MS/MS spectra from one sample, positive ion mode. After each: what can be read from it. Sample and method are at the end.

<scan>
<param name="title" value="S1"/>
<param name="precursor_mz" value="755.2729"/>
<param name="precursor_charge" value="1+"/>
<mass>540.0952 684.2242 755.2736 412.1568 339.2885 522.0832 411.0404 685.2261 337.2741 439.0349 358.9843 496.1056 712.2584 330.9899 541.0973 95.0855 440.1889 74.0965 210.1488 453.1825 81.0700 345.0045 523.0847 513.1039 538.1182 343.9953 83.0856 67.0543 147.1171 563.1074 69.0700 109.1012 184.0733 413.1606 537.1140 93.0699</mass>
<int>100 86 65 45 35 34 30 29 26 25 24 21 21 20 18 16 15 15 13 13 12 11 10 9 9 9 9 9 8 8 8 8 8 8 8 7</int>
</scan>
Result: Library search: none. Tentative formulas, best first: C29H48N4O17P+ (100% of fragment height). By mass alone: 147.1171 C11H15+, 109.1012 C8H13+, 95.0855 C7H11+, 93.0699 C7H9+, 83.0856 C6H11+, 81.0700 C6H9+, 74.0965 C4H12N+, 69.0700 C5H9+, 67.0543 C5H7+. Eluted at 12.0 min.

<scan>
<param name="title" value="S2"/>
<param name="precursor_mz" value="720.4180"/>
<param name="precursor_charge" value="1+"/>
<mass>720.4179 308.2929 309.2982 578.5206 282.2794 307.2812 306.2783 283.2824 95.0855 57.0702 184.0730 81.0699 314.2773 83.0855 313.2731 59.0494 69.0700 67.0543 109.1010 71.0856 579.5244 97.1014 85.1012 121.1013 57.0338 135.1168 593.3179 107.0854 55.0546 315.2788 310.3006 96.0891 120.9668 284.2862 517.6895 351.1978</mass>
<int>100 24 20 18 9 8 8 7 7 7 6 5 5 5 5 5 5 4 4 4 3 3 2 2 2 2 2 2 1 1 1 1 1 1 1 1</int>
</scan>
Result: Ion formula C36H63KN3O9+; adduct and structure open. This ion alone may not settle the call. Eluted at 9.6 min.

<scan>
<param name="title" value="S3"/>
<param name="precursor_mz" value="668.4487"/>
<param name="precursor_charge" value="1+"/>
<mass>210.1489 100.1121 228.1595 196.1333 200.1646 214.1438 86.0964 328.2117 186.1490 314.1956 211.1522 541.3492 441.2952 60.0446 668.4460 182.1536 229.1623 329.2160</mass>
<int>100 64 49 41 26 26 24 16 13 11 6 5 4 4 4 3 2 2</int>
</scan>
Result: [M+H]+ of C35H61N3O9; a weak lead is CCC(C)C1C(=O)OC(C(C)C)C(=O)N(C)C(CC(C)C)C(=O)OC(C(C)C)C(=O)N(C)C(C(C)C)C(=O)OC(C(C)C)C(=O)N1C or something close to it. Class: Peptidomimetics. Eluted at 11.5 min.
Peak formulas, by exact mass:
m/z 668.4460 precursor
m/z 541.3492 C28H49N2O8+
m/z 441.2952 C23H41N2O6+
m/z 328.2117 C17H30NO5+
m/z 314.1956 C16H28NO5+
m/z 228.1595 C12H22NO3+
m/z 214.1438 C11H20NO3+
m/z 210.1489 C12H20NO2+
m/z 200.1646 C11H22NO2+
m/z 196.1333 C11H18NO2+
m/z 186.1490 C10H20NO2+
m/z 100.1121 C6H14N+
m/z 86.0964 C5H12N+
Candidates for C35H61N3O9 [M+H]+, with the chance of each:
Enniatin A1, CCC(C)C1C(=O)OC(C(C)C)C(=O)N(C)C(C(C)CC)C(=O)OC(C(C)C)C(=O)N(C)C(C(C)C)C(=O)OC(C(C)C)C(=O)N1C 0.30
CCC(C)C1C(=O)OC(C(C)C)C(=O)N(C)C(CC(C)C)C(=O)OC(C(C)C)C(=O)N(C)C(C(C)C)C(=O)OC(C(C)C)C(=O)N1C 0.07
Enniatin E, CCC(C)C1C(=O)OC(C(C)C)C(=O)N(C)C(C(C)C)C(=O)OC(C(C)C)C(=O)N(C)C(CC(C)C)C(=O)OC(C(C)C)C(=O)N1C 0.04
CCC(C)C1C(=O)OC(C(C)C)C(=O)N(C)C(C(C)C)C(=O)OC(C(C)C)C(=O)N(C)C(C(C)C)C(=O)OC(CC(C)C)C(=O)N1C 0.03
not listed 0.56

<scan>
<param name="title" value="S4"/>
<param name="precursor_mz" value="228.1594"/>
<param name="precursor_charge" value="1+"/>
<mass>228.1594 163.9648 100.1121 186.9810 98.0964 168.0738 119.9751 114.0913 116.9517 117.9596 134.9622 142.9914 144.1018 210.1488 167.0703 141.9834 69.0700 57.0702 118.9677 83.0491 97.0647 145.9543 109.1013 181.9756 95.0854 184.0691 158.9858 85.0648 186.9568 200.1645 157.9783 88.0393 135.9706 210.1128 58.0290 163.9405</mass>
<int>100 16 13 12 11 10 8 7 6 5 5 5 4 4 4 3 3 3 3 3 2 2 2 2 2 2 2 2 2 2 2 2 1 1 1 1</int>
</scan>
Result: Ion formula C12H22NO3+; adduct and structure open. This scan alone may not settle the call. Eluted at 7.7 min.

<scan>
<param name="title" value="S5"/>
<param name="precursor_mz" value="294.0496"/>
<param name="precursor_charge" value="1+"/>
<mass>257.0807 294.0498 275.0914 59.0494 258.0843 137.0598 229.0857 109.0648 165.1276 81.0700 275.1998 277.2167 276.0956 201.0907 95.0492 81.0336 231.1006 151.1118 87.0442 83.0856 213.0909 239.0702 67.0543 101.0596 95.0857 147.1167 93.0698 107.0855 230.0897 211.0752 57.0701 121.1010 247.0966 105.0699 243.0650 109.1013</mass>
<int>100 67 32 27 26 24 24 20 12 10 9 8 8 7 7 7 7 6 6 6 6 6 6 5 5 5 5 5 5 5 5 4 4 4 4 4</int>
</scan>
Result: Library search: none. No confident formula. By mass alone: 87.0442 C4H7O2+, 83.0856 C6H11+, 81.0700 C6H9+, 81.0336 C5H5O+, 67.0543 C5H7+, 59.0494 C3H7O+. Eluted at 10.0 min.

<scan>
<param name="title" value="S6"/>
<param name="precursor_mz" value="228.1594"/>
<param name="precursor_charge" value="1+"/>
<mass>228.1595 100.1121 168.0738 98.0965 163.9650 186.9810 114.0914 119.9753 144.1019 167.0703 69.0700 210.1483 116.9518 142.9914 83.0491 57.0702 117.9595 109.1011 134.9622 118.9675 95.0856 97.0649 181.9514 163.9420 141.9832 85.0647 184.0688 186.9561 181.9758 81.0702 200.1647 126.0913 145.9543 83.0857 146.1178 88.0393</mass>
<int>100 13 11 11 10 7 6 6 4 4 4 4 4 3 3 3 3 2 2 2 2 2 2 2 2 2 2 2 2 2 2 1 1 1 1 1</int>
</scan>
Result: Ion formula C12H22NO3+; adduct and structure open. Eluted at 7.3 min.

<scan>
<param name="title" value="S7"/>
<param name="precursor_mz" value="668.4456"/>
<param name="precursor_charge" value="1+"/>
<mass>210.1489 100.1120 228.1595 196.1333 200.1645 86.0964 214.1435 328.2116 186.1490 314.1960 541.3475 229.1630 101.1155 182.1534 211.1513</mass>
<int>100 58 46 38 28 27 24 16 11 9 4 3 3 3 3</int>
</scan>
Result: [M+H]+ of C35H61N3O9; a weak lead is CCC(C)C1C(=O)OC(C(C)C)C(=O)N(C)C(CC(C)C)C(=O)OC(C(C)C)C(=O)N(C)C(C(C)C)C(=O)OC(C(C)C)C(=O)N1C or something close to it. Class: Peptidomimetics. Eluted at 6.8 min.
Peak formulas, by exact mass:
m/z 541.3475 C28H49N2O8+
m/z 328.2116 C17H30NO5+
m/z 314.1960 C16H28NO5+
m/z 228.1595 C12H22NO3+
m/z 214.1435 C11H20NO3+
m/z 210.1489 C12H20NO2+
m/z 200.1645 C11H22NO2+
m/z 196.1333 C11H18NO2+
m/z 186.1490 C10H20NO2+
m/z 100.1120 C6H14N+
m/z 86.0964 C5H12N+
Candidates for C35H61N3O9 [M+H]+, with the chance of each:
Enniatin A1, CCC(C)C1C(=O)OC(C(C)C)C(=O)N(C)C(C(C)CC)C(=O)OC(C(C)C)C(=O)N(C)C(C(C)C)C(=O)OC(C(C)C)C(=O)N1C 0.30
CCC(C)C1C(=O)OC(C(C)C)C(=O)N(C)C(CC(C)C)C(=O)OC(C(C)C)C(=O)N(C)C(C(C)C)C(=O)OC(C(C)C)C(=O)N1C 0.07
Enniatin E, CCC(C)C1C(=O)OC(C(C)C)C(=O)N(C)C(C(C)C)C(=O)OC(C(C)C)C(=O)N(C)C(CC(C)C)C(=O)OC(C(C)C)C(=O)N1C 0.04
CCC(C)C1C(=O)OC(C(C)C)C(=O)N(C)C(C(C)C)C(=O)OC(C(C)C)C(=O)N(C)C(C(C)C)C(=O)OC(CC(C)C)C(=O)N1C 0.03
not listed 0.56

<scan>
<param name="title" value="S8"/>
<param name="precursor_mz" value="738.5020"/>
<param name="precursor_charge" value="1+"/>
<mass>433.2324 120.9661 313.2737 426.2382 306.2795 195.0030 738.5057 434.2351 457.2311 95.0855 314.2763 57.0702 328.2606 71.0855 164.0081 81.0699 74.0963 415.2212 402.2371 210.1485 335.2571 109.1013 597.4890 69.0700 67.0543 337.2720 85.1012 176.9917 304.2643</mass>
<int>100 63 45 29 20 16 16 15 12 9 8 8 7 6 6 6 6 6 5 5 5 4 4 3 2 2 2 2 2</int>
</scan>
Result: Ion C39H74NNaO8P+, likely [M+Na]+ of C39H74NO8P; structure open. Class: Glycerophospholipids. Eluted at 9.9 min.
Peak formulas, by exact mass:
m/z 738.5057 precursor
m/z 457.2311 C21H39NaO7P+
m/z 433.2324 C19H39NaO7P+
m/z 415.2212 C19H37NaO6P+
m/z 402.2371 C18H38NNaO5P+
m/z 328.2606 C20H35NNaO+
m/z 313.2737 C19H37O3+
m/z 306.2795 C20H36NO+
m/z 210.1485 C12H20NO2+
m/z 195.0030 C3H9NaO6P+
m/z 164.0081 C2H8NNaO4P+
m/z 109.1013 C8H13+
m/z 95.0855 C7H11+
m/z 81.0699 C6H9+
m/z 74.0963 C4H12N+
m/z 71.0855 C5H11+
m/z 57.0702 C4H9+
Candidates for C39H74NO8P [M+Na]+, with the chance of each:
LNAPE 16:0/N-18:2, CCCCCC=CCC=CCCCCCCCC(=O)NCCOP(=O)(O)OCC(O)COC(=O)CCCCCCCCCCCCCCC 0.29
not listed 0.71

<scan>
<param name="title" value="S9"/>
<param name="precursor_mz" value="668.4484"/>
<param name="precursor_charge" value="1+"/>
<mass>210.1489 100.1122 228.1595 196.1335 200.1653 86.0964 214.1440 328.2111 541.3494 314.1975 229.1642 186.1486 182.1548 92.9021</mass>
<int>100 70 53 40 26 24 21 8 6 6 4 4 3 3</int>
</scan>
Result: [M+H]+ of C35H61N3O9; a weak lead is CCC(C)C1C(=O)OC(C(C)C)C(=O)N(C)C(CC(C)C)C(=O)OC(C(C)C)C(=O)N(C)C(C(C)C)C(=O)OC(C(C)C)C(=O)N1C or something close to it. Class: Peptidomimetics. Eluted at 6.2 min.
Peak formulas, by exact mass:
m/z 541.3494 C28H49N2O8+
m/z 328.2111 C17H30NO5+
m/z 314.1975 C16H28NO5+
m/z 228.1595 C12H22NO3+
m/z 214.1440 C11H20NO3+
m/z 210.1489 C12H20NO2+
m/z 200.1653 C11H22NO2+
m/z 196.1335 C11H18NO2+
m/z 100.1122 C6H14N+
m/z 86.0964 C5H12N+
Candidates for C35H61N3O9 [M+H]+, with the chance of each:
Enniatin A1, CCC(C)C1C(=O)OC(C(C)C)C(=O)N(C)C(C(C)CC)C(=O)OC(C(C)C)C(=O)N(C)C(C(C)C)C(=O)OC(C(C)C)C(=O)N1C 0.30
CCC(C)C1C(=O)OC(C(C)C)C(=O)N(C)C(CC(C)C)C(=O)OC(C(C)C)C(=O)N(C)C(C(C)C)C(=O)OC(C(C)C)C(=O)N1C 0.07
Enniatin E, CCC(C)C1C(=O)OC(C(C)C)C(=O)N(C)C(C(C)C)C(=O)OC(C(C)C)C(=O)N(C)C(CC(C)C)C(=O)OC(C(C)C)C(=O)N1C 0.04
CCC(C)C1C(=O)OC(C(C)C)C(=O)N(C)C(C(C)C)C(=O)OC(C(C)C)C(=O)N(C)C(C(C)C)C(=O)OC(CC(C)C)C(=O)N1C 0.03
not listed 0.56

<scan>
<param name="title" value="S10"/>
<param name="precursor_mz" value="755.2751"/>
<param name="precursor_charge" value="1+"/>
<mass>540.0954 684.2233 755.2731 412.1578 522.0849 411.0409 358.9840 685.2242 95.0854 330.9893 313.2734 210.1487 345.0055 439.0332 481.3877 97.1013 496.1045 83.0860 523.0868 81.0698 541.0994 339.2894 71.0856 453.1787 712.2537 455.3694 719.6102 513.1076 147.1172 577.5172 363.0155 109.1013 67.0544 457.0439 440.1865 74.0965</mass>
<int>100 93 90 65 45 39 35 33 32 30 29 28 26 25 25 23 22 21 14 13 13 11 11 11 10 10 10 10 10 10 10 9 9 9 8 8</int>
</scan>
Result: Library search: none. Tentative formulas, best first: C29H48N4O17P+ (96% of fragment height). By mass alone: 147.1172 C11H15+, 109.1013 C8H13+, 97.1013 C7H13+, 95.0854 C7H11+, 83.0860 C6H11+, 81.0698 C6H9+, 74.0965 C4H12N+, 71.0856 C5H11+, 67.0544 C5H7+. Eluted at 11.6 min.

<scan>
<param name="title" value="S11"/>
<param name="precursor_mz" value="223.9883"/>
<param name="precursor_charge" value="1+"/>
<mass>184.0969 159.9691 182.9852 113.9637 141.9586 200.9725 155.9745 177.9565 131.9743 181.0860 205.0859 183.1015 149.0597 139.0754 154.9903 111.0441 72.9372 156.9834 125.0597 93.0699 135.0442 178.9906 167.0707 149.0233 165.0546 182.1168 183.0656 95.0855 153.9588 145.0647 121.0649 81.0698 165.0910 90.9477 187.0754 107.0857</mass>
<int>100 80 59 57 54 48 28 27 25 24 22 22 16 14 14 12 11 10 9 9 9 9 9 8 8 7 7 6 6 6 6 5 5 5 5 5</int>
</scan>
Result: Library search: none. No confident formula. Eluted at 6.9 min.

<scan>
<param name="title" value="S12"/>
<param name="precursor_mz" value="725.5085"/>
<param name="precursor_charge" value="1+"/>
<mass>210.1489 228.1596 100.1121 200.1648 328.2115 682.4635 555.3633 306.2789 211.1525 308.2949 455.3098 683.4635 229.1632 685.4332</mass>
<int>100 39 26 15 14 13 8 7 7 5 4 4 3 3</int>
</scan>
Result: Ion formula probably C41H74O8P+. This ion alone may not settle the call. Much of the strong signal is not assigned to this ion. Eluted at 11.7 min.

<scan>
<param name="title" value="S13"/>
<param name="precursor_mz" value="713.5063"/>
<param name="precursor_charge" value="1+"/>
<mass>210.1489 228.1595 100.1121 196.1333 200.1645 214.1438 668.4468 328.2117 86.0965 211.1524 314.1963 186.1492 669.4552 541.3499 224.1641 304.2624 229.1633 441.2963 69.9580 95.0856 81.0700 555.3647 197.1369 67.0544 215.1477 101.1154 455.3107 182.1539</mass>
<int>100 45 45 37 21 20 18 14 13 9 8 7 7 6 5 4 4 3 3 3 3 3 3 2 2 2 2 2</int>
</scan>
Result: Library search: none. Tentative formulas, best first: C37H69N4O9+ (91% of fragment height). Precursor loses C2H7N to 668.4468. By mass alone: 100.1121 C6H14N+, 86.0965 C5H12N+. Eluted at 9.5 min.

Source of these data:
Instrument: Q Exactive
Preparation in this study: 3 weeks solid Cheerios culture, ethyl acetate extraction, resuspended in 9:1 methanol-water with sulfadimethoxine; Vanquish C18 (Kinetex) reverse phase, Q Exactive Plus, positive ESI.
Run type: pooled QC
Method: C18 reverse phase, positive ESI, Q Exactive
Study: Chemical and Genetic Fungal Diversity
